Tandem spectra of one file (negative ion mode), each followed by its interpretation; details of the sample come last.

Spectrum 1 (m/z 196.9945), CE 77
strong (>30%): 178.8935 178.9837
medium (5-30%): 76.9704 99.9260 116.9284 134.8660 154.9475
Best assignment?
Likely inorganic or metal-containing ion. Estimated probability 0.80. The spectrum may be mixed. Retention time: 18.5 min.

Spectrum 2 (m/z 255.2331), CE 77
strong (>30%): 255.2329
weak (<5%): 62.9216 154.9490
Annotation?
Ion formula C16H31O2-; adduct and structure open. A better scan would help confirm this. Retention time: 18.6 min.

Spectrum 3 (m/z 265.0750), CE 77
strong (>30%): 59.0139 [C2H3O2-] 96.9606 [HO4S-]
medium (5-30%): 90.8804 244.2394
What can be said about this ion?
Ion formula probably C10H17O6S-. Estimated probability 0.71. Retention time: 18.6 min.

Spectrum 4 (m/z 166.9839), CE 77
strong (>30%): 76.9707 [CHO2S- (C3H6OS lost)] 97.0041 148.9734 [C4H5O2S2- (H2O lost)] 159.0258 166.9843 [precursor]
Which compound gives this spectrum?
Ion formula probably C4H7O3S2-. A better scan would help confirm this. Estimated probability 0.85. Retention time: 18.5 min.

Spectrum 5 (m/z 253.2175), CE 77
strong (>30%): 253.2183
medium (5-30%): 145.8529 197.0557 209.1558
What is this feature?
C16H29O2-; most likely C16H30O2 as [M-H]-. No structure assigned. Retention time: 18.7 min.

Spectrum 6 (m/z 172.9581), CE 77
strong (>30%): 76.9701 [CHO2S- (CH4O3S lost)] 154.9476 [C2H3O4S2- (H2O lost)]
medium (5-30%): 172.9587 [precursor]
weak (<5%): 136.9367 [C2HO3S2- (2 H2O lost)]
What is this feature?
Ion formula probably C2H5O5S2-. A better scan would help confirm this. Estimated probability 0.87. Retention time: 18.7 min.

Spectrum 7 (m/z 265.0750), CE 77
strong (>30%): 59.0138 [C2H3O2-] 96.9604 [HO4S-]
medium (5-30%): 120.9841 140.9318
What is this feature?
C10H17O6S-; most likely C10H18O6S as [M-H]-. No structure assigned. A better scan would help confirm this. Estimated probability 0.78. Retention time: 18.6 min.

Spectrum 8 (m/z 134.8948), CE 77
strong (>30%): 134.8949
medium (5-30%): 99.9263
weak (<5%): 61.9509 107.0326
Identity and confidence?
Likely inorganic or metal-containing ion. A better scan would help confirm this. Estimated probability 0.78. Retention time: 18.6 min.

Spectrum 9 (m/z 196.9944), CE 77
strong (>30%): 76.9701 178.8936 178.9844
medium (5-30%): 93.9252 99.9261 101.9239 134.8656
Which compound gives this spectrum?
Likely inorganic or metal-containing ion. Estimated probability 0.80. The spectrum may be mixed. Retention time: 18.7 min.

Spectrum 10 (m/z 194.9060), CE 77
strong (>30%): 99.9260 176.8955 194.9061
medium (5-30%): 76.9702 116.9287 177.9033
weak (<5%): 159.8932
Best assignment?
Likely inorganic or metal-containing ion. Estimated probability 0.80. Retention time: 18.7 min.

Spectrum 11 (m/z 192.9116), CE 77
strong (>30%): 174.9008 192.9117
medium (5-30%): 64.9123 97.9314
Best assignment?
Likely inorganic or metal-containing ion. A better scan would help confirm this. Estimated probability 0.78. Retention time: 18.7 min.

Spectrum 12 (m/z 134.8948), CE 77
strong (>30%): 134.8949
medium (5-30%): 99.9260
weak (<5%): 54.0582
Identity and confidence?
Likely inorganic or metal-containing ion. A better scan would help confirm this. Estimated probability 0.78. Retention time: 18.7 min.

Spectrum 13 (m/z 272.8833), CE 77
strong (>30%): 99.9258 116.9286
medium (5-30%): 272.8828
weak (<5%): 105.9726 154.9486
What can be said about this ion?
Likely inorganic or metal-containing ion. Estimated probability 0.65. Retention time: 18.5 min.

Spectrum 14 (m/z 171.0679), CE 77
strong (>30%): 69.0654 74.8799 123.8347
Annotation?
Ion formula probably C9H7N4-. A better scan would help confirm this. Some main peaks are unassigned, so the spectrum may be mixed. The spectrum may be mixed. Retention time: 18.7 min.

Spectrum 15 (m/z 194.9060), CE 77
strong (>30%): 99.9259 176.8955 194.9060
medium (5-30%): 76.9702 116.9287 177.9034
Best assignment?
Likely inorganic or metal-containing ion. Estimated probability 0.80. Retention time: 18.6 min.

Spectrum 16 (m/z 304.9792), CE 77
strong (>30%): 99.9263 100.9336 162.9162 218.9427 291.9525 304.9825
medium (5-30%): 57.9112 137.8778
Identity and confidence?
Likely inorganic or metal-containing ion. Estimated probability 0.80. Retention time: 18.6 min.

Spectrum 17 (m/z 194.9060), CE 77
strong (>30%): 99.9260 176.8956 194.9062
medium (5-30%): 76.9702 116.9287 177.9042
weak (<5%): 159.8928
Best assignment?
Likely inorganic or metal-containing ion. Estimated probability 0.80. Retention time: 18.5 min.

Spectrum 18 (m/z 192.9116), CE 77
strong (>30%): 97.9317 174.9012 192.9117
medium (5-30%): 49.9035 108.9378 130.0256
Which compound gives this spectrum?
Likely inorganic or metal-containing ion. Estimated probability 0.65. Retention time: 18.5 min.

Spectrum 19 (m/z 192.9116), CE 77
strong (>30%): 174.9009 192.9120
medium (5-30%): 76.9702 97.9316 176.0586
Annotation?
Likely inorganic or metal-containing ion. A better scan would help confirm this. Estimated probability 0.78. Retention time: 18.6 min.

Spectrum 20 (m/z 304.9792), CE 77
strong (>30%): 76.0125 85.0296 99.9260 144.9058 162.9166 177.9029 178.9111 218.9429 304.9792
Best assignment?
Likely inorganic or metal-containing ion. Estimated probability 0.80. Retention time: 18.7 min.

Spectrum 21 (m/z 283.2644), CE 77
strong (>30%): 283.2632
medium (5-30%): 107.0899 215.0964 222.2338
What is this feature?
Ion formula probably C18H35O2-. Retention time: 18.5 min.

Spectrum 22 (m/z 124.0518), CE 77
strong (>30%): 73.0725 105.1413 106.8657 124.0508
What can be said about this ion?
Ion formula C5H6N3O-; adduct and structure open. A better scan would help confirm this. The spectrum may be mixed. Retention time: 18.6 min.

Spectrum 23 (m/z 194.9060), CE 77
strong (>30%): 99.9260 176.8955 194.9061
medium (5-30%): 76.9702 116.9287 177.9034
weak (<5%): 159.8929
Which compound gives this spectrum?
Likely inorganic or metal-containing ion. Estimated probability 0.80. Retention time: 18.6 min.

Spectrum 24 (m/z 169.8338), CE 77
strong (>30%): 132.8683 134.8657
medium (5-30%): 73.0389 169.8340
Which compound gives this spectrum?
Likely inorganic or metal-containing ion. A better scan would help confirm this. Estimated probability 0.78. Retention time: 18.7 min.

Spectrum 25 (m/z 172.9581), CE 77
strong (>30%): 154.9477 [C2H3O4S2- (H2O lost)]
medium (5-30%): 76.9701 [CHO2S- (CH4O3S lost)] 172.9579 [precursor]
weak (<5%): 41.0097
Which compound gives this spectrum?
Ion formula probably C2H5O5S2-. A better scan would help confirm this. Estimated probability 0.87. Retention time: 18.6 min.

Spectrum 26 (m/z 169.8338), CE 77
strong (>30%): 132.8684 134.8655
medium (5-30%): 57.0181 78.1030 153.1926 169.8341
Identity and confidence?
Likely inorganic or metal-containing ion. Estimated probability 0.65. Retention time: 18.6 min.

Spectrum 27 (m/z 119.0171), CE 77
strong (>30%): 76.9701 [CHO2S- (C3H6 lost)] 119.0172 [precursor]
medium (5-30%): 59.9674 60.9753 [CHOS- (C3H6O lost)] 101.0068 [C4H5OS- (H2O lost)]
weak (<5%): 75.9701
What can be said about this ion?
Ion formula probably C4H7O2S-. Class: Sulfonyls. Estimated probability 0.51. Retention time: 18.6 min.

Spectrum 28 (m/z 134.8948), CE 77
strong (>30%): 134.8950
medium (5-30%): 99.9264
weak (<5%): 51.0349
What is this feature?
Likely inorganic or metal-containing ion. A better scan would help confirm this. Estimated probability 0.78. Retention time: 18.6 min.

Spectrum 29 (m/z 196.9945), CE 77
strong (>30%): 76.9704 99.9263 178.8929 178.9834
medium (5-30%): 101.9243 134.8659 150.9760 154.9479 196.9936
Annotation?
Likely inorganic or metal-containing ion. Estimated probability 0.80. The spectrum may be mixed. Retention time: 18.6 min.

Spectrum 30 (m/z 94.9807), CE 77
strong (>30%): 76.9701 [CHO2S- (H2O lost)] 94.9805 [precursor]
weak (<5%): 92.0609
Annotation?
Ion formula CH3O3S-; adduct and structure open. A better scan would help confirm this. Estimated probability 0.90. Retention time: 18.5 min.
Possible structures for CH4O3S [M-H]- (probability): 0.23 Methanesulfonic acid, CS(=O)(=O)O; 0.03 C=S(=O)(O)O; 0.74 something else

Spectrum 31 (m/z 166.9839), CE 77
strong (>30%): 46.0083 76.9705 [CHO2S- (C3H6OS lost)] 148.9742 [C4H5O2S2- (H2O lost)] 166.9842 [precursor]
Annotation?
Ion formula probably C4H7O3S2-. A better scan would help confirm this. Estimated probability 0.85. Retention time: 18.6 min.

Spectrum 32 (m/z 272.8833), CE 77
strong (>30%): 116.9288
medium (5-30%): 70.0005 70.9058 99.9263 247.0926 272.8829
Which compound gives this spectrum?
Likely inorganic or metal-containing ion. Estimated probability 0.65. Retention time: 18.7 min.

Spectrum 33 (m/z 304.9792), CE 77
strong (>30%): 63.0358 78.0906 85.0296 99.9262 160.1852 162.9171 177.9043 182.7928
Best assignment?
Likely inorganic or metal-containing ion. Estimated probability 0.80. Retention time: 18.6 min.

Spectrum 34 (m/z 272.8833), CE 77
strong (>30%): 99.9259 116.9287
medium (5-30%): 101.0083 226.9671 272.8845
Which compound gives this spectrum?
Likely inorganic or metal-containing ion. Estimated probability 0.65. Retention time: 18.7 min.

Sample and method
Organism: Escherichia coli
Instrument: Thermo Orbitrap Exploris 240
Strain: clinical isolate
Dose: 4x MIC
Time: 0 h
Material: bacterial cell pellet
Data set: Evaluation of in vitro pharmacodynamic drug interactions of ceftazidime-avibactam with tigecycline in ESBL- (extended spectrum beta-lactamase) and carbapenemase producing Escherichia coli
